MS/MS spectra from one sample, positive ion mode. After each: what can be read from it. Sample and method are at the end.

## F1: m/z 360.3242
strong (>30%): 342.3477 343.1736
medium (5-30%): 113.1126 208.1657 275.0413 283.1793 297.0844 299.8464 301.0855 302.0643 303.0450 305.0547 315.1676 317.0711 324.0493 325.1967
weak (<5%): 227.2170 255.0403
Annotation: Ion formula C22H43NNaO+; adduct and structure open. Another ion of the same compound would help confirm this. RT 14.1 min.

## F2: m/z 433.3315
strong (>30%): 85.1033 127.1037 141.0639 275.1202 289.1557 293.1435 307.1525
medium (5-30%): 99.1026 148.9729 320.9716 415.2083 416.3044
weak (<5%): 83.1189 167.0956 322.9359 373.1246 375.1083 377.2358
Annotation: Tentative composition C27H45O4+. A better scan would help confirm this. Some main peaks are unassigned, so the spectrum may be mixed. RT 14.1 min.

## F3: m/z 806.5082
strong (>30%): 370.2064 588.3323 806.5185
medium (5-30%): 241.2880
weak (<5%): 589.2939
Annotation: [M+Na]+ of C48H69N3O6, probably Irganox 3114, CC(C)(C)c1cc(Cn2c(=O)n(Cc3cc(C(C)(C)C)c(O)c(C(C)(C)C)c3)c(=O)n(Cc3cc(C(C)(C)C)c(O)c(C(C)(C)C)c3)c2=O)cc(C(C)(C)C)c1O. RT 14.2 min.
Ranked candidates for C48H69N3O6 [M+Na]+: Irganox 3114, CC(C)(C)c1cc(Cn2c(=O)n(Cc3cc(C(C)(C)C)c(O)c(C(C)(C)C)c3)c(=O)n(Cc3cc(C(C)(C)C)c(O)c(C(C)(C)C)c3)c2=O)cc(C(C)(C)C)c1O (0.80); something else (0.20)

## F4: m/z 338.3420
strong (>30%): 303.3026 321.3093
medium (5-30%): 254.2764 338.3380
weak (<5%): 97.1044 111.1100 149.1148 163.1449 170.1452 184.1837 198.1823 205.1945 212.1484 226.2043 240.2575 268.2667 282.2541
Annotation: Tentative composition C22H44NO+. Some main peaks are unassigned, so the spectrum may be mixed. RT 14.2 min.

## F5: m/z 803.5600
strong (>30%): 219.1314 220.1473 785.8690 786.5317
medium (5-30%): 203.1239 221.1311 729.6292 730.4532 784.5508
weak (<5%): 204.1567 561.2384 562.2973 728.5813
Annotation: Tentative composition C48H73N4O6+. The selected precursor is its M+2 isotope peak. RT 14.2 min.

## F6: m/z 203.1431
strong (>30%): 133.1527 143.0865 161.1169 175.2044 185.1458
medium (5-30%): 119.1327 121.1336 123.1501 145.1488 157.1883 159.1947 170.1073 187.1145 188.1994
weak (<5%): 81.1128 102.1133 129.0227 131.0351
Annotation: Tentative composition C14H19O+. A better scan would help confirm this. Some main peaks are unassigned, so the spectrum may be mixed. RT 14.2 min.

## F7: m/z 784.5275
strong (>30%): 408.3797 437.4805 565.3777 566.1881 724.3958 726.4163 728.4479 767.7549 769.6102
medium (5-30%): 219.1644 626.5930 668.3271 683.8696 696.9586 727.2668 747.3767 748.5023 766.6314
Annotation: Tentative composition C48H70N3O6+. Another ion of the same compound would help confirm this. Some main peaks are unassigned, so the spectrum may be mixed. RT 14.3 min.

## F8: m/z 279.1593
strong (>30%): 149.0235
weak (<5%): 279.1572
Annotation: Ion C16H23O4+, likely [M+H]+ of C16H22O4; structure open. Likely class: Benzene and substituted derivatives. RT 14.4 min.
Peaks: 279.1572 C16H23O4+ (precursor); 149.0235 C8H5O3+ (loss of C8H18O)
Ranked candidates for C16H22O4 [M+H]+: Dibutyl phthalate, CCCCOC(=O)c1ccccc1C(=O)OCCCC (0.35); Diisobutyl phthalate, CC(C)COC(=O)c1ccccc1C(=O)OCC(C)C (0.06); Octyl hydrogen phthalate, CCCCCCCCOC(=O)c1ccccc1C(=O)O (0.05); something else (0.54)

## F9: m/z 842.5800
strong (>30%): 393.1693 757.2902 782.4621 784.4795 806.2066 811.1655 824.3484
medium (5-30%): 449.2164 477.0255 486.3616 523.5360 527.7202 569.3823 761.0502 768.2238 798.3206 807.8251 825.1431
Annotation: Tentative composition C50H76N5O6+. Another ion of the same compound would help confirm this. Some main peaks are unassigned, so the spectrum may be mixed. RT 14.5 min.

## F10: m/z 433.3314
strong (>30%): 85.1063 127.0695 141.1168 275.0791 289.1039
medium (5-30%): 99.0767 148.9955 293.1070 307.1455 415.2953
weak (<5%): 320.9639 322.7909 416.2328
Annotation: Tentative composition C27H45O4+. A better scan would help confirm this. Some main peaks are unassigned, so the spectrum may be mixed. RT 14.5 min.

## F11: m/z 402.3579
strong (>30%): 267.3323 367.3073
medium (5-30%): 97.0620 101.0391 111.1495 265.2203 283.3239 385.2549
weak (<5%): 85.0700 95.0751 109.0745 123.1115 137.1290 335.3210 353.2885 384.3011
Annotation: Tentative composition C23H48NO4+. RT 14.9 min.

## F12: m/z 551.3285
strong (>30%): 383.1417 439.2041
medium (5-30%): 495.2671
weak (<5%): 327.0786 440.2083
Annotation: [M+H]+ of C34H47O4P; best candidate, uncertain: bis(2,4-ditert-butylphenyl) phenyl phosphate, CC(C)(C)c1ccc(OP(=O)(Oc2ccccc2)Oc2ccc(C(C)(C)C)cc2C(C)(C)C)c(C(C)(C)C)c1. Likely class: Organic phosphoric acids and derivatives. RT 15.0 min.
Peaks: 495.2671 C30H40O4P+ (loss of C4H8); 439.2041 C26H32O4P+ (loss of C8H16); 383.1417 C22H24O4P+ (loss of C12H24)
Ranked candidates for C34H47O4P [M+H]+: bis(2,4-ditert-butylphenyl) phenyl phosphate, CC(C)(C)c1ccc(OP(=O)(Oc2ccccc2)Oc2ccc(C(C)(C)C)cc2C(C)(C)C)c(C(C)(C)C)c1 (0.55); something else (0.45)

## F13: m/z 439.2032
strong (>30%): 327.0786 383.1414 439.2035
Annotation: Ion C26H32O4P+, likely [M+H]+ of C26H31O4P; structure open. RT 15.0 min.
Peaks: 439.2035 C26H32O4P+ (precursor); 383.1414 C22H24O4P+ (loss of C4H8); 327.0786 C18H16O4P+ (loss of C8H16)
Ranked candidates for C26H31O4P [M+H]+: bis(4-tert-butylphenyl) phenyl phosphate, CC(C)(C)c1ccc(OP(=O)(Oc2ccccc2)Oc2ccc(C(C)(C)C)cc2)cc1 (0.30); bis(2-tert-butylphenyl) phenyl phosphate, CC(C)(C)c1ccccc1OP(=O)(Oc1ccccc1)Oc1ccccc1C(C)(C)C (0.12); (2,4-ditert-butylphenyl) diphenyl phosphate, CC(C)(C)c1ccc(OP(=O)(Oc2ccccc2)Oc2ccccc2)c(C(C)(C)C)c1 (0.03); something else (0.55)

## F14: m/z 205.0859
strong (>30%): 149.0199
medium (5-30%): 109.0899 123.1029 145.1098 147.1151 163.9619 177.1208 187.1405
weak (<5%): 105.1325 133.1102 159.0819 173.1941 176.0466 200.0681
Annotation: Ion formula C12H13O3+; adduct and structure open. A better scan would help confirm this. Some main peaks are unassigned, so the spectrum may be mixed. RT 15.0 min.

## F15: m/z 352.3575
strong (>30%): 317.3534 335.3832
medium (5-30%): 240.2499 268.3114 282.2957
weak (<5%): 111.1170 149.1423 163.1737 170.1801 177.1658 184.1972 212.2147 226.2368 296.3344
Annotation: Ion formula C23H46NO+; adduct and structure open. A better scan would help confirm this. Some main peaks are unassigned, so the spectrum may be mixed. RT 15.1 min.

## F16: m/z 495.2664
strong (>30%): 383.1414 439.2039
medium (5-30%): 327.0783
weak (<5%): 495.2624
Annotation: [M+H]+ of C30H39O4P; best candidate, uncertain: tris(4-tert-butylphenyl) phosphate, CC(C)(C)c1ccc(OP(=O)(Oc2ccc(C(C)(C)C)cc2)Oc2ccc(C(C)(C)C)cc2)cc1. Likely class: Organic phosphoric acids and derivatives. RT 15.1 min.
Peaks: 495.2624 C30H40O4P+ (precursor); 439.2039 C26H32O4P+ (loss of C4H8); 383.1414 C22H24O4P+ (loss of C8H16); 327.0783 C18H16O4P+ (loss of C12H24)
Ranked candidates for C30H39O4P [M+H]+: tris(4-tert-butylphenyl) phosphate, CC(C)(C)c1ccc(OP(=O)(Oc2ccc(C(C)(C)C)cc2)Oc2ccc(C(C)(C)C)cc2)cc1 (0.53); Tris(tert-butylphenyl) phosphate, CC(C)(C)c1ccccc1OP(=O)(Oc1ccccc1C(C)(C)C)Oc1ccccc1C(C)(C)C (0.09); tris[4-(2-methylpropyl)phenyl] phosphate, CC(C)Cc1ccc(OP(=O)(Oc2ccc(CC(C)C)cc2)Oc2ccc(CC(C)C)cc2)cc1 (0.06); something else (0.32)

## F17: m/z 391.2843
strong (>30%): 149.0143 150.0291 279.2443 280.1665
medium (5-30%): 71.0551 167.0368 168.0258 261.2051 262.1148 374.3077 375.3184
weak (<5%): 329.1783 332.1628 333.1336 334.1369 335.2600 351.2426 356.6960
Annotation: Tentative composition C24H39O4+. Some main peaks are unassigned, so the spectrum may be mixed. RT 15.4 min.

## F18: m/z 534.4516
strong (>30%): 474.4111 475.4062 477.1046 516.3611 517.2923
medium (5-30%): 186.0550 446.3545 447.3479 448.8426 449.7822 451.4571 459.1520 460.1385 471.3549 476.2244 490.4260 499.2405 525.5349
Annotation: Tentative composition C33H60NO4+. RT 15.6 min.

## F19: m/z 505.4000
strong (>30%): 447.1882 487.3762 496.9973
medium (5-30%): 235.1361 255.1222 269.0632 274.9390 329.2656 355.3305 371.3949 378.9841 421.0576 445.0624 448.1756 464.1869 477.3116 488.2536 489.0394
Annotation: Tentative composition C30H53N2O4+. A better scan would help confirm this. Some main peaks are unassigned, so the spectrum may be mixed. RT 15.6 min.

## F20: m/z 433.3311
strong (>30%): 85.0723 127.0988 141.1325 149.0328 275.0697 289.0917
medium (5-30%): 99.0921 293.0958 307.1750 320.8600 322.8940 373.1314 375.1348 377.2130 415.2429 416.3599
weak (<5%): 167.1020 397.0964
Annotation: Tentative composition C27H45O4+. A better scan would help confirm this. Some main peaks are unassigned, so the spectrum may be mixed. RT 15.6 min.

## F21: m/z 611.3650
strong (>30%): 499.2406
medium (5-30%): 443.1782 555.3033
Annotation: Tentative composition C40H52O3P+. Likely class: Benzene and substituted derivatives. RT 15.7 min.
Peaks: 555.3033 C36H44O3P+ (loss of C4H8); 499.2406 C32H36O3P+ (loss of C8H16); 443.1782 C28H28O3P+ (loss of C12H24)
Ranked candidates for C40H51O3P [M+H]+: CC(C)(C)c1ccc(OP(Oc2ccc(-c3ccccc3)cc2)Oc2ccc(C(C)(C)C)cc2C(C)(C)C)c(C(C)(C)C)c1 (in silico) (0.10); something else (0.90)

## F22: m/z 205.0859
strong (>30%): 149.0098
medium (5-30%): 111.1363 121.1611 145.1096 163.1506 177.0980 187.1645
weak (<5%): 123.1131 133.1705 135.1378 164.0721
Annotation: Tentative composition C12H13O3+. A better scan would help confirm this. Some main peaks are unassigned, so the spectrum may be mixed. RT 15.7 min.

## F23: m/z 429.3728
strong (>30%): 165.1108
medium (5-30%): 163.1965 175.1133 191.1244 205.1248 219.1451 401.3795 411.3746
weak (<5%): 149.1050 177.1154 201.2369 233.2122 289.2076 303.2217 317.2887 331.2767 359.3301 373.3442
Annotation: Tentative composition C29H49O2+. Some main peaks are unassigned, so the spectrum may be mixed. RT 15.8 min.

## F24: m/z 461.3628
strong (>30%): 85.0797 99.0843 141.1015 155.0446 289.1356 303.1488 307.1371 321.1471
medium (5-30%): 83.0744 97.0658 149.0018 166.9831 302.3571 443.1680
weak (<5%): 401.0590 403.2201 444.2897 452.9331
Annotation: Tentative composition C29H49O4+. A better scan would help confirm this. Some main peaks are unassigned, so the spectrum may be mixed. RT 15.8 min.

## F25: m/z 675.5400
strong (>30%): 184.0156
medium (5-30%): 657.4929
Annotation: Tentative composition C37H76N2O6P+. A better scan would help confirm this. RT 16.0 min.
Peaks: 184.0156 C7H7NO3P+

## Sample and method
Instrument: LTQ Velos ETD
Study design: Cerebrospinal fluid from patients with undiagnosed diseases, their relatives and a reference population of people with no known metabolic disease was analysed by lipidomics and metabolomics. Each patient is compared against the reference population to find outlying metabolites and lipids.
Method: LC-MS/MS lipidomics, positive mode
Run type: pooled QC
Project: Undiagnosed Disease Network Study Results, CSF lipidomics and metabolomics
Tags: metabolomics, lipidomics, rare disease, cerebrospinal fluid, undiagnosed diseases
